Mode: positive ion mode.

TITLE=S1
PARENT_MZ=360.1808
163.076 [999] (C10H11O2+)
105.034 [135] (C7H5O+)
164.078 [121]
343.156 [28]
//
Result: [M+NH4]+ of C20H22O5; best candidate, uncertain: Di(propylene glycol) dibenzoate, CC(COCC(C)OC(=O)c1ccccc1)OC(=O)c1ccccc1. Likely class: Benzene and substituted derivatives. Eluted at 6.0 min.
Candidates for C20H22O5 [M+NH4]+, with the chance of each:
- Di(propylene glycol) dibenzoate, CC(COCC(C)OC(=O)c1ccccc1)OC(=O)c1ccccc1 0.63
- 2-(2-benzoyloxypropoxy)propyl benzoate, CC(COC(=O)c1ccccc1)OCC(C)OC(=O)c1ccccc1 0.14
- 2-(1-benzoyloxypropan-2-yloxy)propyl benzoate, CC(COC(=O)c1ccccc1)OC(C)COC(=O)c1ccccc1 0.06
- 3-(3-benzoyloxypropoxy)propyl benzoate, O=C(OCCCOCCCOC(=O)c1ccccc1)c1ccccc1 0.04
- none of these 0.13

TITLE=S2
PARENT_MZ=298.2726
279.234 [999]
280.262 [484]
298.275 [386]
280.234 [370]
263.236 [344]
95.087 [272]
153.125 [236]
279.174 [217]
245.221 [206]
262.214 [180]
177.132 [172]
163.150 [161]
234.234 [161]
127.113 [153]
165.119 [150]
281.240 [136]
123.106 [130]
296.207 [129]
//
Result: Ion formula probably C18H36NO2+. Much of the strong signal is not assigned to this ion. Eluted at 6.3 min.

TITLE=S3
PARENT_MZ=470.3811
470.382 [999] (precursor)
452.374 [365] (C27H50NO4+ (loss of H2O))
170.119 [229] (C9H16NO2+)
434.356 [142]
453.368 [116]
435.365 [86]
451.353 [85]
282.278 [59] (C18H36NO+)
152.105 [57] (C9H14NO+)
468.388 [50]
142.124 [35] (C8H16NO+)
279.223 [35]
133.088 [34]
300.291 [34] (C18H38NO2+)
209.121 [33]
171.125 [29]
149.059 [27] (C9H9O2+)
247.245 [27]
//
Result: A weak lead: Cer 27:2;O4, C27H51NO5, [M+H]+. Eluted at 6.3 min.

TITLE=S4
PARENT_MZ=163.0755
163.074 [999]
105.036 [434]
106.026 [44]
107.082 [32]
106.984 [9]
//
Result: The ion is C10H11O2+. This scan alone may not settle the call. Eluted at 6.0 min.

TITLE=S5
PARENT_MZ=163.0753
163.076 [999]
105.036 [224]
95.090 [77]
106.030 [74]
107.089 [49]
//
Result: The ion is C10H11O2+. This scan alone may not settle the call. Eluted at 5.9 min.

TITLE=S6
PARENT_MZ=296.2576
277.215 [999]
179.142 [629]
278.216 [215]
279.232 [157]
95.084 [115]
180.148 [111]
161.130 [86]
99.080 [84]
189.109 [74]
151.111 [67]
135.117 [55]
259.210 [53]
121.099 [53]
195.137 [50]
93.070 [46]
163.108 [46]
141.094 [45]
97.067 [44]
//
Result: Ion formula probably C18H34NO2+. Eluted at 6.1 min.

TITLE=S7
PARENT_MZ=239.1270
163.076 [999] (C10H11O2+ (loss of C3H8O2))
105.037 [367]
163.032 [161]
123.114 [117]
164.155 [93]
117.083 [91]
168.142 [91]
239.125 [86] (precursor)
164.084 [72]
147.095 [69]
200.953 [69]
97.063 [57]
158.001 [38]
//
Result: C13H19O4+; most likely C13H18O4 as [M+H]+. No structure assigned. Likely class: Benzene and substituted derivatives. This scan alone may not settle the call. Eluted at 6.0 min.
Candidates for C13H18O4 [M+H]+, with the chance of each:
- 1-(2-hydroxypropoxy)propan-2-yl benzoate, CC(O)COCC(C)OC(=O)c1ccccc1 0.16
- 1-(1-hydroxypropan-2-yloxy)propan-2-yl benzoate, CC(CO)OCC(C)OC(=O)c1ccccc1 0.07
- 2-(2-hydroxypropoxy)propyl benzoate, CC(O)COC(C)COC(=O)c1ccccc1 0.07
- 3-(3-hydroxypropoxy)propyl benzoate, O=C(OCCCOCCCO)c1ccccc1 0.05
- 2-(1-hydroxypropan-2-yloxy)propyl benzoate, CC(CO)OC(C)COC(=O)c1ccccc1 0.04
- none of these 0.61

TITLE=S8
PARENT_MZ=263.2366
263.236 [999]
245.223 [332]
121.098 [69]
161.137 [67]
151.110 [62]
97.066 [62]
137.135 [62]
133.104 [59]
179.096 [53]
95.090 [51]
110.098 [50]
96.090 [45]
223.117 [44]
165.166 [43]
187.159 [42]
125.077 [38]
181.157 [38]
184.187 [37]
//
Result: Ion formula probably C18H31O+. Eluted at 6.1 min.

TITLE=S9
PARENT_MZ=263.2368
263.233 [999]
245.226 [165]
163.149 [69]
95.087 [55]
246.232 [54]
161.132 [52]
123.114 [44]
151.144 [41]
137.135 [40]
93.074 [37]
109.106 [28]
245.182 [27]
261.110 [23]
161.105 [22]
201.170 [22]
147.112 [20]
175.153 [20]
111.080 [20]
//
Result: Tentative formulas, best first: C18H31O+ (score 0.88, explains 40%). If C18H31O+: peaks explained: 245.226 C18H29+, 163.149 C12H19+, 161.132 C12H17+, 111.080 C7H11O+, 95.087 C7H11+. Losses from the precursor: H2O to 245.226. Eluted at 6.0 min.

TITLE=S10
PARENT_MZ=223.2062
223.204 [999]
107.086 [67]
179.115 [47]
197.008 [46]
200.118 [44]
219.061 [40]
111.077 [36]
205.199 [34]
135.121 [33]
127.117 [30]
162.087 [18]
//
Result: Ion formula probably C15H27O+. Eluted at 5.9 min.

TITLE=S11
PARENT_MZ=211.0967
149.059 [999] (C9H9O2+ (loss of C2H6O2))
105.036 [286]
150.061 [162]
199.046 [59]
149.023 [57] (C8H5O3+ (loss of C3H10O))
175.160 [54]
163.120 [44]
163.105 [39]
193.108 [30]
//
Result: Likely 2-(2-Hydroxyethoxy)ethyl benzoate, O=C(OCCOCCO)c1ccccc1 (C11H14O4, [M+H]+). Likely class: Benzene and substituted derivatives. This scan alone may not settle the call. Eluted at 5.8 min.
Candidates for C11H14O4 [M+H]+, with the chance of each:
- 2-(2-Hydroxyethoxy)ethyl benzoate, O=C(OCCOCCO)c1ccccc1 0.76
- none of these 0.24

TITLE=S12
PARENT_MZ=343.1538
163.076 [999] (C10H11O2+)
105.034 [237] (C7H5O+)
164.080 [110]
//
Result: [M+H]+ of C20H22O5; best candidate, uncertain: Di(propylene glycol) dibenzoate, CC(COCC(C)OC(=O)c1ccccc1)OC(=O)c1ccccc1. Likely class: Benzene and substituted derivatives. Eluted at 5.9 min.
Candidates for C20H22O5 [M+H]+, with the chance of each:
- Di(propylene glycol) dibenzoate, CC(COCC(C)OC(=O)c1ccccc1)OC(=O)c1ccccc1 0.61
- 2-(2-benzoyloxypropoxy)propyl benzoate, CC(COC(=O)c1ccccc1)OCC(C)OC(=O)c1ccccc1 0.11
- 3-(3-benzoyloxypropoxy)propyl benzoate, O=C(OCCCOCCCOC(=O)c1ccccc1)c1ccccc1 0.10
- 2-(1-benzoyloxypropan-2-yloxy)propyl benzoate, CC(COC(=O)c1ccccc1)OC(C)COC(=O)c1ccccc1 0.09
- none of these 0.09

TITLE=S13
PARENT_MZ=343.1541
163.074 [999] (C10H11O2+)
105.033 [316] (C7H5O+)
164.080 [204]
163.027 [66]
279.236 [52]
341.191 [43]
165.081 [40]
295.192 [38]
283.201 [36]
211.056 [34]
263.211 [32]
149.135 [30]
149.057 [28]
308.256 [28]
106.021 [27]
111.086 [27]
300.163 [27]
293.250 [26]
//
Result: [M+H]+ of C20H22O5; best candidate, uncertain: Di(propylene glycol) dibenzoate, CC(COCC(C)OC(=O)c1ccccc1)OC(=O)c1ccccc1. This scan alone may not settle the call. Eluted at 6.0 min.
Candidates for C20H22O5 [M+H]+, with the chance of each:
- Di(propylene glycol) dibenzoate, CC(COCC(C)OC(=O)c1ccccc1)OC(=O)c1ccccc1 0.50
- 2-(2-benzoyloxypropoxy)propyl benzoate, CC(COC(=O)c1ccccc1)OCC(C)OC(=O)c1ccccc1 0.04
- none of these 0.46

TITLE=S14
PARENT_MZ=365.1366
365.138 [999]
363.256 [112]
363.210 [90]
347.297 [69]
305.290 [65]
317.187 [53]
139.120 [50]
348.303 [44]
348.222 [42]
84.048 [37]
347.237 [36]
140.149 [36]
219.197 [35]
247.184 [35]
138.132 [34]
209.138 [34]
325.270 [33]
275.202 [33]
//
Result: Ion formula probably C20H22NaO5+. This ion alone may not settle the call. Eluted at 5.9 min.

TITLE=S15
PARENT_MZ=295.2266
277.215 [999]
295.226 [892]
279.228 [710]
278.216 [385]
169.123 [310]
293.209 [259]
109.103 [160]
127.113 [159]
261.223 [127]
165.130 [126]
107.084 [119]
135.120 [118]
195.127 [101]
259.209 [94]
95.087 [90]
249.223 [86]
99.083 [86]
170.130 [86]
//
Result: The ion is C18H31O3+. Eluted at 6.0 min.

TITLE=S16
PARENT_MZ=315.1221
149.059 [999] (C9H9O2+)
105.035 [173] (C7H5O+)
279.230 [164]
173.114 [89]
109.100 [83] (C8H13+)
95.087 [66] (C7H11+)
150.067 [66]
280.232 [62]
243.207 [55]
113.094 [51] (C7H13O+)
137.130 [36]
155.105 [35]
149.009 [34]
277.216 [32]
217.125 [29]
233.227 [27]
123.114 [27]
298.242 [26]
//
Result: [M+H]+ of C18H18O5; best candidate, uncertain: Diethylene glycol dibenzoate, O=C(OCCOCCOC(=O)c1ccccc1)c1ccccc1. Eluted at 6.3 min.
Candidates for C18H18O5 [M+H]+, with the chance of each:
- Diethylene glycol dibenzoate, O=C(OCCOCCOC(=O)c1ccccc1)c1ccccc1 0.60
- none of these 0.40

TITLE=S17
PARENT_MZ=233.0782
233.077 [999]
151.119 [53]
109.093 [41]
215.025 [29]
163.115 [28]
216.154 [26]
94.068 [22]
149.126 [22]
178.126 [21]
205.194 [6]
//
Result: Ion formula probably C11H14NaO4+. This ion alone may not settle the call. Eluted at 5.9 min.

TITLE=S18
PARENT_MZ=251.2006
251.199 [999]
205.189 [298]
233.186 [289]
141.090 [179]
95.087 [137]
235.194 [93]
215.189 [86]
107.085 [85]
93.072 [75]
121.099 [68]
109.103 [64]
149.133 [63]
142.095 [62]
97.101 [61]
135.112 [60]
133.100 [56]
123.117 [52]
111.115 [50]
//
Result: Ion formula probably C16H27O2+. Eluted at 5.9 min.

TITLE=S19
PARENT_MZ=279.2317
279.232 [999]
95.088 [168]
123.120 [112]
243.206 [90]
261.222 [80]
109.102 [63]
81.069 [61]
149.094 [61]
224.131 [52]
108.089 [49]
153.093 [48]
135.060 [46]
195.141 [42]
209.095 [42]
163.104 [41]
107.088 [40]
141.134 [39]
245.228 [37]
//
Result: Ion formula probably C18H31O2+. Eluted at 5.9 min.

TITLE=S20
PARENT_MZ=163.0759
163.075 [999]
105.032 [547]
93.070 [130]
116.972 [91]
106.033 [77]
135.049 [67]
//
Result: The ion is C10H11O2+. This scan alone may not settle the call. Eluted at 5.9 min.

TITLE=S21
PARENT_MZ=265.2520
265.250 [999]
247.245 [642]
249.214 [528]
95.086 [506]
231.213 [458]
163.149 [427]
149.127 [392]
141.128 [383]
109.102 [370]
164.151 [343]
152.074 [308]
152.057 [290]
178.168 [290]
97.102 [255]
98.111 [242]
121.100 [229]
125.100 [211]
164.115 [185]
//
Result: The ion is C18H33O+. This scan alone may not settle the call. Eluted at 6.5 min.

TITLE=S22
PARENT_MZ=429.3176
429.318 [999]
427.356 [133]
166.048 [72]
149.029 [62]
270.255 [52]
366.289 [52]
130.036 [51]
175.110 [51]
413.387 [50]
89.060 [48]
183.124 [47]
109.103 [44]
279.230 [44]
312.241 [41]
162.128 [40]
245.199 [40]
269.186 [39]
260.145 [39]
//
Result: Ion formula probably C22H46NaO6+. This ion alone may not settle the call. Eluted at 6.5 min.

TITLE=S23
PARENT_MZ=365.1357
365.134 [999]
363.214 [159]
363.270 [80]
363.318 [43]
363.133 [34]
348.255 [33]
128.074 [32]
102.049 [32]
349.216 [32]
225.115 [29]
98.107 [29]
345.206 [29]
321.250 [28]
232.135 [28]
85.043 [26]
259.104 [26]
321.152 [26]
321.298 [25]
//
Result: The ion is C20H22NaO5+. This ion alone may not settle the call. Eluted at 5.9 min.

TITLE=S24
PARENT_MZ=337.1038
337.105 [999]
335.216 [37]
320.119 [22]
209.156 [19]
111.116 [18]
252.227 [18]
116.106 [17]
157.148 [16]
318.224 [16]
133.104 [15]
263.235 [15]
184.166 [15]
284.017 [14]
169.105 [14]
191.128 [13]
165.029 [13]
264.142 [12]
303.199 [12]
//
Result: The ion is C18H18NaO5+. This ion alone may not settle the call. Eluted at 6.6 min.

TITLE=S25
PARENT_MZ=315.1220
149.060 [999] (C9H9O2+)
150.064 [124]
105.036 [95]
111.116 [46]
150.031 [44]
155.109 [42]
269.234 [35]
263.233 [30]
110.099 [29]
299.251 [27]
99.078 [25]
109.099 [25]
279.223 [24]
105.075 [23]
198.143 [22]
313.245 [22]
148.979 [21]
151.067 [21]
//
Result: Likely Diethylene glycol dibenzoate, O=C(OCCOCCOC(=O)c1ccccc1)c1ccccc1 (C18H18O5, [M+H]+). This scan alone may not settle the call. Eluted at 6.2 min.
Candidates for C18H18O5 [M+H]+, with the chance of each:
- Diethylene glycol dibenzoate, O=C(OCCOCCOC(=O)c1ccccc1)c1ccccc1 0.86
- none of these 0.14

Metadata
Organism or sample type: Homo sapiens
Acquired on: maXis
Study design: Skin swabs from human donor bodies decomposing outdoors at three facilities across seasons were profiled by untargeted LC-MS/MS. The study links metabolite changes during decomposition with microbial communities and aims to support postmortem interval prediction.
Clinical group: deceased
Treatment: decomposition of donor body outdoors
Extract: 80% methanol
Method: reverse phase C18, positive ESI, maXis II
Material: skin swab
Dataset: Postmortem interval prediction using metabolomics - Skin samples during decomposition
